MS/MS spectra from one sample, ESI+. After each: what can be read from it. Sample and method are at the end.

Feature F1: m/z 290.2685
strong (>30%): 290.2692 [C16H36NO3+ (precursor)]
medium (5-30%): 228.2324 [C14H30NO+ (loss of C2H6O2)] 150.1127 [C6H16NO3+ (loss of C10H20)] 132.1021 [C6H14NO2+ (loss of C10H22O)] 90.9772
weak (<5%): 272.2585 [C16H34NO2+ (loss of H2O)] 250.9157 246.2431 [C14H32NO2+ (loss of C2H4O)] 229.2357 204.9227 186.9121 164.9193 114.0916 106.0867 [C4H12NO2+ (loss of C12H24O)] 102.0919 [C5H12NO+ (loss of C11H24O2)] 88.0763 [C4H10NO+] 57.0708
Interpretation: [M]+ of C16H36NO3; a weak lead is decyl-tris(2-hydroxyethyl)azanium, CCCCCCCCCC[N+](CCO)(CCO)CCO or something close to it. Observed at 1.4 min.
Chance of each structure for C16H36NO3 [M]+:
- decyl-tris(2-hydroxyethyl)azanium, CCCCCCCCCC[N+](CCO)(CCO)CCO: 0.53
- something else: 0.47

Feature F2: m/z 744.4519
strong (>30%): 133.0862 [C6H13O3+] 121.0651 [C8H9O+] 105.0703 [C8H9+] 89.0603 [C4H9O2+]
medium (5-30%): 269.1539 [C18H21O2+] 225.1269 223.1124 [C16H15O+] 177.1127 [C8H17O4+] 166.1593 [C11H20N+] 165.0911 [C10H13O2+] 149.0964 [C10H13O+] 147.0805 [C10H11O+] 131.0857 [C10H11+] 123.1172 107.0708 [C4H11O3+] 87.0447 [C4H7O2+] 84.0814 80.9487
weak (<5%): 288.9229 131.0706 122.0685 119.0494 [C8H7O+]
Interpretation: Ion C38H66NO13+, likely [M+NH4]+ of C38H62O13; structure open. Observed at 1.5 min.

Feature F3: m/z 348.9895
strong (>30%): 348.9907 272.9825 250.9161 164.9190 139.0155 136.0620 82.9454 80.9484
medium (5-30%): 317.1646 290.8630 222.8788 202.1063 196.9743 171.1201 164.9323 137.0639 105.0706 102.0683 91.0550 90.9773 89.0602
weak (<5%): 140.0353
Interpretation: Tentatively Tris(1-chloro-2-propyl)phosphate, CC(CCl)OP(=O)(OC(C)CCl)OC(C)CCl (C9H18Cl3O4P, [M+Na]+). Observed at 1.5 min.

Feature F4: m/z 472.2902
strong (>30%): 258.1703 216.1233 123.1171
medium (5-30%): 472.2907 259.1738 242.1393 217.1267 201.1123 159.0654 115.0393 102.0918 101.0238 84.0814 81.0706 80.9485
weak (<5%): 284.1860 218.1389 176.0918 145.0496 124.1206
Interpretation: Ranked ion formulas (unconfirmed): C24H42NO8+ (85% of fragment height). If C24H42NO8+: assigned ions: 284.1860 C15H26NO4+, 258.1703 C13H24NO4+, 242.1393 C12H20NO4+, 216.1233 C10H18NO4+, 201.1123 C10H17O4+, 176.0918 C7H14NO4+, 159.0654 C7H11O4+, 115.0393 C5H7O3+, 101.0238 C4H5O3+, 81.0706 C6H9+. Observed at 1.5 min.

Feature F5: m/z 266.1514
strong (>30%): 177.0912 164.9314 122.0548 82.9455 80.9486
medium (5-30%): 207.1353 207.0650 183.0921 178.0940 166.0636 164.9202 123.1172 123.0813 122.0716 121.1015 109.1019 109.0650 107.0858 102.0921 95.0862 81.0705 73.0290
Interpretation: The ion is C13H25KNO2+. Another ion of the same compound would help confirm this. Observed at 1.4 min.

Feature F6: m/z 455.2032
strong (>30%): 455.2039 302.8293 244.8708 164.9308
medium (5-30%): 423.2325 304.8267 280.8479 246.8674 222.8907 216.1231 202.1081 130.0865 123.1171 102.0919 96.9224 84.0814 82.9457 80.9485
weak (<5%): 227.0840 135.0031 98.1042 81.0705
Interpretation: Fragments with one fitting formula: 130.0865 C6H12NO2+, 102.0919 C5H12NO+, 84.0814 C5H10N+. Observed at 1.4 min.

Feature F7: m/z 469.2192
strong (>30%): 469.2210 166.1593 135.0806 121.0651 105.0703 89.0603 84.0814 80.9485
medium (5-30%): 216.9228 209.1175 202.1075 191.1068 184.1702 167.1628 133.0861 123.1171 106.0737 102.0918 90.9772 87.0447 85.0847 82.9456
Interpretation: Fragments with one fitting formula: 166.1593 C11H20N+, 135.0806 C9H11O+, 133.0861 C6H13O3+, 121.0651 C8H9O+, 105.0703 C8H9+, 102.0918 C5H12NO+, 89.0603 C4H9O2+, 87.0447 C4H7O2+, 84.0814 C5H10N+. Possible markers: 133.0861 (polyethylene glycol unit), 89.0603 (polyethylene glycol unit), 84.0814 (lysine or pipecolate immonium). Observed at 1.4 min.

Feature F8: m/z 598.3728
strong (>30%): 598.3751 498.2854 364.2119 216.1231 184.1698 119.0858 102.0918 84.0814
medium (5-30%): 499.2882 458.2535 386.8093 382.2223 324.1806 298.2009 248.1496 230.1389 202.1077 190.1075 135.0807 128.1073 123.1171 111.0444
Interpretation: Ranked ion formulas (unconfirmed): C35H52NO7+ (93% of fragment height). If C35H52NO7+: fragments: 498.2854 C29H40NO6+, 458.2535 C26H36NO6+, 382.2223 C20H32NO6+, 364.2119 C20H30NO5+, 324.1806 C17H26NO5+, 248.1496 C11H22NO5+, 230.1389 C11H20NO4+, 216.1231 C10H18NO4+, 202.1077 C9H16NO4+, 190.1075 C8H16NO4+, 184.1698 C11H22NO+, 135.0807 C9H11O+, 128.1073 C7H14NO+, 119.0858 C9H11+, 111.0444 C6H7O2+, 102.0918 C5H12NO+, 84.0814 C5H10N+. Observed at 1.4 min.

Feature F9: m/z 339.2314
strong (>30%): 283.1695 [C19H23O2+ (loss of C4H8)]
medium (5-30%): 284.1727 175.1120 [C12H15O+ (loss of C11H16O)] 164.9310 147.1170 [C11H15+ (loss of C12H16O2)] 121.1014 97.1017 [C7H13+] 83.0862 [C6H11+] 57.0707 [C4H9+]
weak (<5%): 244.8706 135.1169 111.1172 109.1015 95.0861 81.0705 69.0707
Interpretation: Tentative composition C23H31O2+. This scan alone may not settle the call. Observed at 1.5 min.

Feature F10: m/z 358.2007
strong (>30%): 191.1069 [C12H15O2+ (piece *C(C)(C)c1ccc(OCC2CO2)cc1)]
medium (5-30%): 192.1103 161.0963 [C11H13O+ (loss of C10H15NO3)] 135.0807 [C9H11O+]
weak (<5%): 296.2949
Interpretation: [M+NH4]+ of C21H24O4, probably Bisphenol A diglycidyl ether, CC(C)(c1ccc(OCC2CO2)cc1)c1ccc(OCC2CO2)cc1. Likely class: Benzene and substituted derivatives. Observed at 1.5 min.
Chance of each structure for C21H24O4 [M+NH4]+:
- Bisphenol A diglycidyl ether, CC(C)(c1ccc(OCC2CO2)cc1)c1ccc(OCC2CO2)cc1: 0.90
- something else: 0.10

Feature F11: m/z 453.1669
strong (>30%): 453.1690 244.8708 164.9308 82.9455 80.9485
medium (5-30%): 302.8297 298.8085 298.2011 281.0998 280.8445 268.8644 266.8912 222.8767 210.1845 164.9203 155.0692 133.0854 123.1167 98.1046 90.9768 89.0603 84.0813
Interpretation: Fragments with one fitting formula: 89.0603 C4H9O2+, 84.0813 C5H10N+. Possible markers: 89.0603 (polyethylene glycol unit). Observed at 1.5 min.

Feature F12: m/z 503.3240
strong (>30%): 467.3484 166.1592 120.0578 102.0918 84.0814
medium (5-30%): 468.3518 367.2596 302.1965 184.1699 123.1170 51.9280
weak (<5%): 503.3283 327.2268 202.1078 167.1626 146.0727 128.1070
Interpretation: Precursor loses HCl to 467.3484. Fragments with one fitting formula: 166.1592 C11H20N+, 102.0918 C5H12NO+, 84.0814 C5H10N+. Possible markers: 84.0814 (lysine or pipecolate immonium). Observed at 1.4 min.

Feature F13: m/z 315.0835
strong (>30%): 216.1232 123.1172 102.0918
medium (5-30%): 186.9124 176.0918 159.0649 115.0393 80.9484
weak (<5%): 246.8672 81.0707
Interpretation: Tentative composition C12H20KO7+. Another ion of the same compound would help confirm this. Some main peaks are unassigned, so the spectrum may be mixed. Observed at 1.4 min.

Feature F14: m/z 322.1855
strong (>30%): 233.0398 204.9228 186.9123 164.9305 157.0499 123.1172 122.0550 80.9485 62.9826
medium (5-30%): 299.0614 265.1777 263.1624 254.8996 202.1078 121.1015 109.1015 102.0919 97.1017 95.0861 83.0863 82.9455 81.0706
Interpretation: Tentative composition C14H28NO7+. This spectrum alone may not be enough to confirm it. Some main peaks are unassigned, so the spectrum may be mixed. Observed at 1.4 min.

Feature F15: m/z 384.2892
strong (>30%): 283.1695 [C19H23O2+ (loss of C6H15N)]
medium (5-30%): 339.2320 [C23H31O2+ (loss of C2H7N)] 324.3262 284.1721 164.9306 123.1172 102.0918 [C5H12NO+] 80.9485
weak (<5%): 340.2355 202.1076 81.0705
Interpretation: The ion is C25H38NO2+. Likely class: Benzene and substituted derivatives. This scan alone may not settle the call. Observed at 1.5 min.

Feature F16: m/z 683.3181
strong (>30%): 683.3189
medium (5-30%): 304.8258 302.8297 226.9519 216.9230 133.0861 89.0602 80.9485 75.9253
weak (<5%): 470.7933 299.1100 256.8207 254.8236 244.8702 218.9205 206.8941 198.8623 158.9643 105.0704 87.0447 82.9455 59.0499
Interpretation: The ion is C39H48NaO9+. Another ion of the same compound would help confirm this. Observed at 1.4 min.

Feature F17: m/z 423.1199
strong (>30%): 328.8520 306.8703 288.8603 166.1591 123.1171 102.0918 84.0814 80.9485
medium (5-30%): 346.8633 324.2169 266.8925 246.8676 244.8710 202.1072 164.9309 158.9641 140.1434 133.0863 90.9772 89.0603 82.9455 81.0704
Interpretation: Fragments with one fitting formula: 166.1591 C11H20N+, 140.1434 C9H18N+, 133.0863 C6H13O3+, 102.0918 C5H12NO+, 89.0603 C4H9O2+, 84.0814 C5H10N+, 81.0704 C6H9+. Possible markers: 84.0814 (lysine or pipecolate immonium). Observed at 1.4 min.

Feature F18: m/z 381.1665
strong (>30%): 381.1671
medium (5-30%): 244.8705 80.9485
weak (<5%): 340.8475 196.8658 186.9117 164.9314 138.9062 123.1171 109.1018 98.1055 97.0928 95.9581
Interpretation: The ion is C21H26NaO5+. Another ion of the same compound would help confirm this. Observed at 1.4 min.

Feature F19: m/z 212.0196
strong (>30%): 212.0200 [C9H10NOS2+ (precursor)] 194.0095 [C9H8NS2+ (loss of H2O)] 167.9938 [C7H6NS2+ (loss of C2H4O)]
medium (5-30%): 198.0789 195.0127 88.0763
weak (<5%): 168.9969 165.9782 [C7H4NS2+ (loss of C2H6O)] 109.1015 95.0861
Interpretation: [M+H]+ of C9H9NOS2, probably 2-(1,3-benzothiazol-2-ylsulfanyl)ethanol, OCCSc1nc2ccccc2s1. Likely class: Benzothiazoles. Observed at 1.5 min.
Chance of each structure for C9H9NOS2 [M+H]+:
- 2-(1,3-benzothiazol-2-ylsulfanyl)ethanol, OCCSc1nc2ccccc2s1: 0.76
- something else: 0.24

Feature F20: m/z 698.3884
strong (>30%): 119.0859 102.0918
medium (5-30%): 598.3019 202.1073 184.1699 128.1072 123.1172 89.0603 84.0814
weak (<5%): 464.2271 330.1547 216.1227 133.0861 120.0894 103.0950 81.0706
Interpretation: Fragments with one fitting formula: 128.1072 C7H14NO+, 119.0859 C9H11+, 102.0918 C5H12NO+, 89.0603 C4H9O2+, 84.0814 C5H10N+. Observed at 1.4 min.

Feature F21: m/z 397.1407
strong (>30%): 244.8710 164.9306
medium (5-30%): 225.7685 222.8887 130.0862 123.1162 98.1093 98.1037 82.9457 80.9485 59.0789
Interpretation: The ion is C21H26KO5+. Another ion of the same compound would help confirm this. Some main peaks are unassigned, so the spectrum may be mixed. Observed at 1.4 min.

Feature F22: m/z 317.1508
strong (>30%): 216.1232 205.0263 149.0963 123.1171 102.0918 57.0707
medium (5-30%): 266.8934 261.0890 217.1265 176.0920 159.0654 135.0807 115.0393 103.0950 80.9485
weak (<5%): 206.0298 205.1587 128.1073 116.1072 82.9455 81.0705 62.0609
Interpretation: Precursor loses C4H8 to 261.0890. Fragments with one fitting formula: 149.0963 C10H13O+, 135.0807 C9H11O+, 115.0393 C5H7O3+, 102.0918 C5H12NO+. Observed at 1.5 min.

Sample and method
Organism: Mus musculus
MS platform: Q Exactive Plus
Treatment: untreated control
Dose: 0
Material: cells
Strain: Neuro-2a
Study: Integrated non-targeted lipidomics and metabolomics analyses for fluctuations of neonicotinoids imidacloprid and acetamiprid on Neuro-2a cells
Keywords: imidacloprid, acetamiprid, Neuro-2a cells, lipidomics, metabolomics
